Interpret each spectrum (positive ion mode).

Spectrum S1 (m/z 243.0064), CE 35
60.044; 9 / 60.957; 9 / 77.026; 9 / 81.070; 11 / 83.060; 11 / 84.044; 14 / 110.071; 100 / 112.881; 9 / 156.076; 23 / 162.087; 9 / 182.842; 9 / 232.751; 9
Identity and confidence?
By mass alone: 84.044 C4H6NO+. tR 549 s.

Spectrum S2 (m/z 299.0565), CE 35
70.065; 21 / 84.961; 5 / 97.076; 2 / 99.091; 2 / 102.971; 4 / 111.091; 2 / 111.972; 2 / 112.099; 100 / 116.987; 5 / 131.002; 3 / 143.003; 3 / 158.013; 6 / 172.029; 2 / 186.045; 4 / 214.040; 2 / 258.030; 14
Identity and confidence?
Ion formula probably C8H16N3O5S2+. The selected precursor is its M+1 isotope peak. Confidence 0.53. tR 555 s.

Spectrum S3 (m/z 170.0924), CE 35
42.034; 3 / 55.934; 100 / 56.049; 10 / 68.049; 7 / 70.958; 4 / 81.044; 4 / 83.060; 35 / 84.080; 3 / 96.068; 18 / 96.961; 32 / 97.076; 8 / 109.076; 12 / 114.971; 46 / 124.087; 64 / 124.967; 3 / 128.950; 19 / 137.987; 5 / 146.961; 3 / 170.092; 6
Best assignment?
Tentatively 1-Methyl-L-histidine, Cn1cnc(CC(N)C(=O)O)c1 (C7H11N3O2, [M+H]+). Much of the strong signal is not assigned to this ion. tR 557 s.

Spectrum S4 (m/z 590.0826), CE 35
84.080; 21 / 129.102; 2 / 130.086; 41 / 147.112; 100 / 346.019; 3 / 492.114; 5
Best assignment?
By mass alone: 147.112 C6H15N2O2+, 130.086 C6H12NO2+, 84.080 C5H10N+. Possible markers: 84.080 (lysine or pipecolate immonium). tR 559 s.

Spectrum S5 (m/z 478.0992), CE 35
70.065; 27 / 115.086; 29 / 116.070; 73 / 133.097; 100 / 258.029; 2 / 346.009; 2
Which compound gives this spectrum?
By mass alone: 133.097 C5H13N2O2+, 116.070 C5H10NO2+, 115.086 C5H11N2O+, 70.065 C4H8N+. Possible markers: 70.065 (proline immonium). tR 560 s.

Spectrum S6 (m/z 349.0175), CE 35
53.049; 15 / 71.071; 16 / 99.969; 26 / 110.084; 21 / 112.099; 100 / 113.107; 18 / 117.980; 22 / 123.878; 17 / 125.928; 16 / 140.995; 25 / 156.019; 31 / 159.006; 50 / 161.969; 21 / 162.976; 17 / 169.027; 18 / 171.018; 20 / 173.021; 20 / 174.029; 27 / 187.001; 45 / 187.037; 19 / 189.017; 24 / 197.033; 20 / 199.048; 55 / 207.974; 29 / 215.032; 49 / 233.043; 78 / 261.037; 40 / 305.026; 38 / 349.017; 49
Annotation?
Neutral losses: CO2 to 305.026. By mass alone: 113.107 C6H13N2+. tR 563 s.

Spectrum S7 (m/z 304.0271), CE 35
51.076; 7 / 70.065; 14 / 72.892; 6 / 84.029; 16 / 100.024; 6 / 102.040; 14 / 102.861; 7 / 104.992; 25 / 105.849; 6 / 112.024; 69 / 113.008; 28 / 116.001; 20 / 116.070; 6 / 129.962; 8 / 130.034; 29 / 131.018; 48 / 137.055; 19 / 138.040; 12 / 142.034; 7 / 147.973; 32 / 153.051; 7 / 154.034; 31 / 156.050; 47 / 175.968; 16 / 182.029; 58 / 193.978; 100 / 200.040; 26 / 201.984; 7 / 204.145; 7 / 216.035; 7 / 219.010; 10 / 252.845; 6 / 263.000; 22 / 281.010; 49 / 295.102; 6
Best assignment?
By mass alone: 70.065 C4H8N+. tR 567 s.

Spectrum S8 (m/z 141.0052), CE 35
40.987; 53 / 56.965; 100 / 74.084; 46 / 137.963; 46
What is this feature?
Likely inorganic or metal-containing ion. Confidence 0.65. tR 578 s.

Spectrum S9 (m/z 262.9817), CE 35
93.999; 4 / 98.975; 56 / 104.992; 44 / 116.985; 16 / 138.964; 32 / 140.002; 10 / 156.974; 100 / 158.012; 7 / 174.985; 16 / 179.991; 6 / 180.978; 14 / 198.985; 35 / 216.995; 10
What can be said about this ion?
Likely inorganic or metal-containing ion. Confidence 0.80. tR 579 s.

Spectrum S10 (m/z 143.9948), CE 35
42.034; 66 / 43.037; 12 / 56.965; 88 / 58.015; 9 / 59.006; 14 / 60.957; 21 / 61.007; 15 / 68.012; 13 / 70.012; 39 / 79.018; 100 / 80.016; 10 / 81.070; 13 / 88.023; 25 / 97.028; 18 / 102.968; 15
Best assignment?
Unassigned. tR 582 s.

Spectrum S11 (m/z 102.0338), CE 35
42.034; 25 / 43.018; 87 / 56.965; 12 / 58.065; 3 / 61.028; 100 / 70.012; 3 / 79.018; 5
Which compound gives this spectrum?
Unknown. tR 582 s.

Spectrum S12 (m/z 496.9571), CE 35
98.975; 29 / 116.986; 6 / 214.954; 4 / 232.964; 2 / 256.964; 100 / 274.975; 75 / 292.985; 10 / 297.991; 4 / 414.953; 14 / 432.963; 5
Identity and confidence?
Likely inorganic or metal-containing ion. Confidence 0.80. tR 602 s.

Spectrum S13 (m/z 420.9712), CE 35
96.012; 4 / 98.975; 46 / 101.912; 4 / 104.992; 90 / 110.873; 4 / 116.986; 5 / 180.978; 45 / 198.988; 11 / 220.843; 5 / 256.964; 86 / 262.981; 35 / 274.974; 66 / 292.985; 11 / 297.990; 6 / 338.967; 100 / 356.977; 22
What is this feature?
Likely inorganic or metal-containing ion. Confidence 0.80. tR 629 s.

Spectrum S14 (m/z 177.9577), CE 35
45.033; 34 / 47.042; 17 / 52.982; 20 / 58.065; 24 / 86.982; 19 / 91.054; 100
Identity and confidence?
No annotation. tR 652 s.

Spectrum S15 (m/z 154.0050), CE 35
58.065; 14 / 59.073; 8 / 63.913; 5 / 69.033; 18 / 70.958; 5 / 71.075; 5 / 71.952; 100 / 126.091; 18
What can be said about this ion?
Likely inorganic or metal-containing ion. Confidence 0.80. The spectrum may be mixed. tR 655 s.

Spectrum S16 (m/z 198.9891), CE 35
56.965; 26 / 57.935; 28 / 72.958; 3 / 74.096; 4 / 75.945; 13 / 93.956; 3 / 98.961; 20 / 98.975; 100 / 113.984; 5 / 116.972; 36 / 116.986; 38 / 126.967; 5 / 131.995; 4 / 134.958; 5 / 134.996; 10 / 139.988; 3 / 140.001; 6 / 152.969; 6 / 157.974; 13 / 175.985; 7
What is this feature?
Likely inorganic or metal-containing ion. Confidence 0.80. The spectrum may be mixed. tR 660 s.

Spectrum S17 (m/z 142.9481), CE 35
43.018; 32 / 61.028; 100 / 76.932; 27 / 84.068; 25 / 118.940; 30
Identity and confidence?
Not annotated. tR 740 s.

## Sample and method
Source: Homo sapiens
Mass spectrometer: Thermo Orbitrap Fusion Lumos Tribrid
Sample metadata: time: day 28 after CAR T infusion; method: HILIC positive; clinical group: leukemia, short-term responder to CD19 CAR T therapy; material: bone marrow serum; treatment: CD19 CAR T cell therapy; sample source: Bone marrow serum
Data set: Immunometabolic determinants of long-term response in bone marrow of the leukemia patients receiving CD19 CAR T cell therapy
